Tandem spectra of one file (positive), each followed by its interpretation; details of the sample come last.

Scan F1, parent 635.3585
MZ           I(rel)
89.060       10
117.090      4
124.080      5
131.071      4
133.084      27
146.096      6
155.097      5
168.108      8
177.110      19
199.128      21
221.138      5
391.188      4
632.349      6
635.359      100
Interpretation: Tentative composition C29H56NaO13+. Another ion of the same compound would help confirm this. Elutes at 4.3 min.

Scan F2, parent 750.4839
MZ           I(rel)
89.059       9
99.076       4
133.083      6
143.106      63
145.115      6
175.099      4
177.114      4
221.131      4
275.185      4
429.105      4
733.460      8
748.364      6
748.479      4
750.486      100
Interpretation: Tentative composition C34H72NO16+. A better scan would help confirm this. Confidence 0.62. Elutes at 4.6 min.
Possible structures for C34H68O16 [M+NH4]+ (probability): CCCCCC(=O)OCCOCCOCCOCCOCCOCCOCCOCCOCCOCCOCCOCCOCCOCCO (in silico) (0.11); not listed (0.89)
Fragment ions: 89.059 = C4H9O2+; 143.106 = C8H15O2+; 221.131 = C17H17+; 275.185 = C14H27O5+; 733.460 = C34H69O16+; 750.486 = C34H72NO16+ precursor

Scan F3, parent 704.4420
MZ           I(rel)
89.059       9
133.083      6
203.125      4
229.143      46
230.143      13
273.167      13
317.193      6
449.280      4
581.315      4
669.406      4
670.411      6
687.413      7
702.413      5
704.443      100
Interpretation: C32H66NO15+; most likely C32H62O15 as [M+NH4]+. No structure assigned. A better scan would help confirm this. Confidence 0.73. Elutes at 4.3 min.
Possible structures for C32H62O15 [M+NH4]+ (probability): O=C(O)CCCCCCCCC(=O)OCCOCCOCCOCCOCCOCCOCCOCCOCCOCCOCCO (in silico) (0.09); O=C(CCCCCCCCC(=O)OCCOCCOCCOCCOCCOCCO)OCCOCCOCCOCCOCCO (in silico) (0.03); not listed (0.88)
Fragment ions: 89.059 = C4H9O2+; 229.143 = C12H21O4+; 273.167 = C14H25O5+; 669.406 = C32H61O14+; 687.413 = C32H63O15+; 704.443 = C32H66NO15+ precursor

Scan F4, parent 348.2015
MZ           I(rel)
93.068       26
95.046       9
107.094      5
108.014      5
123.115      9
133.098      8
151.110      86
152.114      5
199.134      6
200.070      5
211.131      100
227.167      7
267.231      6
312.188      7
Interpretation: Tentative composition C16H30NO7+. A better scan would help confirm this. Elutes at 4.4 min.

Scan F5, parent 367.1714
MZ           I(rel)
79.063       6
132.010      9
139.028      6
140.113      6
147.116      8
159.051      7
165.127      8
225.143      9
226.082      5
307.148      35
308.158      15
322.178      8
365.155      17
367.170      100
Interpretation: Tentative composition C17H28NaO7+. A better scan would help confirm this. Elutes at 4.6 min.

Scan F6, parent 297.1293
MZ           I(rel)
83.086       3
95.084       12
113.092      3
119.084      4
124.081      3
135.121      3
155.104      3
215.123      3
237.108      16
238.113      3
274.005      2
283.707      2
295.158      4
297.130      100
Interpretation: C13H22NaO6+; most likely C13H22O6 as [M+Na]+. No structure assigned. A better scan would help confirm this. Confidence 0.92. Elutes at 4.4 min.
Possible structures for C13H22O6 [M+Na]+ (probability): 2,2-bis(acetyloxymethyl)pentyl acetate, CCCC(COC(C)=O)(COC(C)=O)COC(C)=O (0.21); CCCCC(OC(C)=O)C(COC(C)=O)OC(C)=O (in silico) (0.04); 4,7-diacetyloxyheptyl acetate, CC(=O)OCCCC(CCCOC(C)=O)OC(C)=O (0.03); (3,5-diacetyloxy-2,4-dimethylpentyl) acetate, CC(=O)OCC(C)C(OC(C)=O)C(C)COC(C)=O (0.03); not listed (0.69)
Fragment ions: 83.086 = C6H11+; 155.104 = C7H16NaO2+; 237.108 = C11H18NaO4+; 297.130 = C13H22NaO6+ precursor

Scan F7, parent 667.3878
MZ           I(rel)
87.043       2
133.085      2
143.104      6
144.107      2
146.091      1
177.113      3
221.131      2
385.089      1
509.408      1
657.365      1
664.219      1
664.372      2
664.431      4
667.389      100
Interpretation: Tentative composition C30H60NaO14+. Another ion of the same compound would help confirm this. Elutes at 4.6 min.

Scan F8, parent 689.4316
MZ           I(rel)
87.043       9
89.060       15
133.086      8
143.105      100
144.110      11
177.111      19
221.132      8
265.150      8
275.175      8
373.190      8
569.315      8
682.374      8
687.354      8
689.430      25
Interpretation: Tentative composition C32H65O15+. Another ion of the same compound would help confirm this. Much of the strong signal is not assigned to this ion. Elutes at 4.6 min.

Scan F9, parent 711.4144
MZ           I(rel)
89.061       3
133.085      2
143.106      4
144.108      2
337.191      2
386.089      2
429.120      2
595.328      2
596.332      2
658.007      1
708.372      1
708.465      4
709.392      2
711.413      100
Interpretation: Tentative composition C32H64NaO15+. Another ion of the same compound would help confirm this. Elutes at 4.6 min.

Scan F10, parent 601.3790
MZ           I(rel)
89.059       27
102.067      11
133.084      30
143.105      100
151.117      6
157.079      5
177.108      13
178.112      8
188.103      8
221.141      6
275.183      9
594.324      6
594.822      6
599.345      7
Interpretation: Tentative composition C28H57O13+. A better scan would help confirm this. Elutes at 4.5 min.

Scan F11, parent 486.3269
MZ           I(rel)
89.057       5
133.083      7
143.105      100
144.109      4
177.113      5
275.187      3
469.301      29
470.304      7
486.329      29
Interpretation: Tentative composition C22H48NO10+. Another ion of the same compound would help confirm this. Much of the strong signal is not assigned to this ion. Elutes at 4.4 min.

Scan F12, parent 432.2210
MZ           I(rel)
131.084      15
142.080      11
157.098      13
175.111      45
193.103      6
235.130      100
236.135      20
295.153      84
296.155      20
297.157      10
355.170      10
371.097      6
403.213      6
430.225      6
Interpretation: Tentative composition C20H34NO9+. A better scan would help confirm this. Much of the strong signal is not assigned to this ion. Elutes at 4.4 min.

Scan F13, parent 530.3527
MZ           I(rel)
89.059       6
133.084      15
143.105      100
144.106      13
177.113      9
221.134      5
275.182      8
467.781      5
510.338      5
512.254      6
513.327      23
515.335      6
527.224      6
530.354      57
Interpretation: Tentative composition C24H52NO11+. A better scan would help confirm this. Much of the strong signal is not assigned to this ion. Elutes at 4.5 min.

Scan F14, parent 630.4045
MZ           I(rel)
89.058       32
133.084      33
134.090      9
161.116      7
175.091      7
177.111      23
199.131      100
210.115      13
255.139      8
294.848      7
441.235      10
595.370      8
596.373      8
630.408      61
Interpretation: Tentative composition C29H60NO13+. A better scan would help confirm this. Elutes at 4.3 min.

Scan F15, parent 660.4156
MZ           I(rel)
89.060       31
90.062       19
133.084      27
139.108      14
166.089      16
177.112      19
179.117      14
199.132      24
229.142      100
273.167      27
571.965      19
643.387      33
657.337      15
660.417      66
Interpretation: Tentative composition C30H62NO14+. A better scan would help confirm this. Elutes at 4.3 min.

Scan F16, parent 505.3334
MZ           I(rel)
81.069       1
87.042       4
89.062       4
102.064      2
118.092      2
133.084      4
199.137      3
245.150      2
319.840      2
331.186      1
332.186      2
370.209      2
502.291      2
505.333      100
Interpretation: Tentative composition C24H50NaO9+. Another ion of the same compound would help confirm this. Elutes at 4.5 min.

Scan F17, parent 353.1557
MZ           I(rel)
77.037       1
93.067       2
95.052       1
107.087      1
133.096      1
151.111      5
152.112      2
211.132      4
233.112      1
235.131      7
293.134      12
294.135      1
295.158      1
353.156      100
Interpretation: Ion formula C16H26NaO7+; adduct and structure open. A better scan would help confirm this. Confidence 0.90. Elutes at 4.4 min.
Fragment ions: 151.111 = C10H15O+; 211.132 = C12H19O3+; 293.134 = C14H22NaO5+; 353.156 = C16H26NaO7+ precursor

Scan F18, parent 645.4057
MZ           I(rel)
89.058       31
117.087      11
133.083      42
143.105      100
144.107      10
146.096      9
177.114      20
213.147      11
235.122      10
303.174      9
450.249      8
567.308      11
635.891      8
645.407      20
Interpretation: Ion formula C30H61O14+; adduct and structure open. A better scan would help confirm this. Elutes at 4.6 min.

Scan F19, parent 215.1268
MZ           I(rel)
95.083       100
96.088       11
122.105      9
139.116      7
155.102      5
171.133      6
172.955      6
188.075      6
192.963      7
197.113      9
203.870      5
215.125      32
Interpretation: Ion formula C11H19O4+; adduct and structure open. A better scan would help confirm this. Much of the strong signal is not assigned to this ion. Elutes at 4.5 min.

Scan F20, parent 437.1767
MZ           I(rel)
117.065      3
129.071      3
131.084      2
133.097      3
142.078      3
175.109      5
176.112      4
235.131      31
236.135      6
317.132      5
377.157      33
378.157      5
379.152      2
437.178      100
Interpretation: Ion formula C20H30NaO9+; adduct and structure open. A better scan would help confirm this. Confidence 0.92. Elutes at 4.4 min.
Fragment ions: 175.109 = C10H16NaO+; 377.157 = C18H26NaO7+; 437.178 = C20H30NaO9+ precursor

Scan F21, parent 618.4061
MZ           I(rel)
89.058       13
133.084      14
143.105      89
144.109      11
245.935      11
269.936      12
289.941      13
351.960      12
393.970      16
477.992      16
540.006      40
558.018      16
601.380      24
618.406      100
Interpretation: Ion formula C28H60NO13+; adduct and structure open. A better scan would help confirm this. Much of the strong signal is not assigned to this ion. Elutes at 4.5 min.

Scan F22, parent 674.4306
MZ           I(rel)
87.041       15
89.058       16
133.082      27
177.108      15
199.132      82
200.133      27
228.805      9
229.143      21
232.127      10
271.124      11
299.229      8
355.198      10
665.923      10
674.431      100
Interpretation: Tentative composition C31H64NO14+. A better scan would help confirm this. Elutes at 4.4 min.

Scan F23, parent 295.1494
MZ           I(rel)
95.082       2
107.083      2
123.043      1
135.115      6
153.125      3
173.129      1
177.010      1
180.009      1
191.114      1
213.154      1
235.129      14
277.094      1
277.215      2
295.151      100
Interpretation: C14H24NaO5+; most likely C14H24O5 as [M+Na]+. No structure assigned. A better scan would help confirm this. Confidence 0.74. Elutes at 4.5 min.
Possible structures for C14H24O5 [M+Na]+ (probability): CC(=O)OC1CC(C(C)(C)O)C(OC(C)=O)CC1C (0.15); not listed (0.85)
Fragment ions: 123.043 = C7H7O2+; 153.125 = C8H18NaO+; 235.129 = C12H20NaO3+; 295.151 = C14H24NaO5+ precursor

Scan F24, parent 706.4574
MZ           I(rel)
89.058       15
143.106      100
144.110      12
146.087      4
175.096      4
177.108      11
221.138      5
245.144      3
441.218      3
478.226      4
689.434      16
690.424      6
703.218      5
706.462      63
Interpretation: Tentative composition C32H68NO15+. A better scan would help confirm this. Confidence 0.79. Elutes at 4.6 min.
Fragment ions: 143.106 = C8H15O2+; 175.096 = C8H15O4+; 221.138 = C10H21O5+; 689.434 = C32H65O15+; 690.424 = C31H64NO15+; 706.462 = C32H68NO15+ precursor

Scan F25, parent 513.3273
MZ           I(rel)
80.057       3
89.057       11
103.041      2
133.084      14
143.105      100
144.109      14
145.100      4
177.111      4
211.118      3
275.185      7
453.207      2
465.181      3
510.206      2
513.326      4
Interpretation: Ion formula C24H49O11+; adduct and structure open. A better scan would help confirm this. Much of the strong signal is not assigned to this ion. Elutes at 4.5 min.

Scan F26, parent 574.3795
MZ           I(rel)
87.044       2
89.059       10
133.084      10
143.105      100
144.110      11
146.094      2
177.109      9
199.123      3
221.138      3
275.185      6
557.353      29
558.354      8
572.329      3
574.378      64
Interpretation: Ion formula C26H56NO12+; adduct and structure open. A better scan would help confirm this. Much of the strong signal is not assigned to this ion. Elutes at 4.5 min.

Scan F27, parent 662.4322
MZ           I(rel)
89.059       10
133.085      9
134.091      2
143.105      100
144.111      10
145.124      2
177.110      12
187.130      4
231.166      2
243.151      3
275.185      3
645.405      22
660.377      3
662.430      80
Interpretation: Ion formula C30H64NO14+; adduct and structure open. A better scan would help confirm this. Elutes at 4.6 min.

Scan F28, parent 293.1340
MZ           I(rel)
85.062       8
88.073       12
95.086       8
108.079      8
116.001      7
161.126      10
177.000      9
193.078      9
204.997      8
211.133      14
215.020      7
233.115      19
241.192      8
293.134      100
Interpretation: Tentative composition C14H22NaO5+. A better scan would help confirm this. Elutes at 4.4 min.

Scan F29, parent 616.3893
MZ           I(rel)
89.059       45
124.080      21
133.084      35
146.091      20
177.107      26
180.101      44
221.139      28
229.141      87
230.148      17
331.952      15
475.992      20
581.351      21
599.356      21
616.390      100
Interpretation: Tentative composition C28H58NO13+. A better scan would help confirm this. Much of the strong signal is not assigned to this ion. Elutes at 4.3 min.

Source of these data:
Source: Homo sapiens
Acquired on: maXis impact HD
Method: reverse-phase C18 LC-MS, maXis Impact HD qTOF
Extract: 90% ethanol-water
Material: stool (fecal swab)
Project: American Gut Phase 1 - Metabolomics
Tags: human, stool, fecal, metabolome
